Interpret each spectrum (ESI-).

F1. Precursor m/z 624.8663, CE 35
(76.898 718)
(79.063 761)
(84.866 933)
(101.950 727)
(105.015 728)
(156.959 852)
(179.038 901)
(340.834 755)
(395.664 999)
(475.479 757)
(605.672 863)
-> Likely inorganic or metal-containing ion. The spectrum may be mixed. RT = 0.1 min

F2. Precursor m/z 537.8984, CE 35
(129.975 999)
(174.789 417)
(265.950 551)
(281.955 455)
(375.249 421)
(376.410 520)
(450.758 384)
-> Likely inorganic or metal-containing ion. RT = 0.7 min

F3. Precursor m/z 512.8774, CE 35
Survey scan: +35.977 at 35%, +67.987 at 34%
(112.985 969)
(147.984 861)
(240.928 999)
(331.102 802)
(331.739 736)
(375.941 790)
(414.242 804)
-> Likely inorganic or metal-containing ion. RT = 0.8 min

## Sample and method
Organism: Homo sapiens
Instrument: Obitrap ID-X Tribrid
Method: HILIC, negative ESI, metabolomics
Clinical group: deceased body donor
Decomposition stage: Skeletonised
Material: tibial bone
Time: 790 days post-mortem
Title: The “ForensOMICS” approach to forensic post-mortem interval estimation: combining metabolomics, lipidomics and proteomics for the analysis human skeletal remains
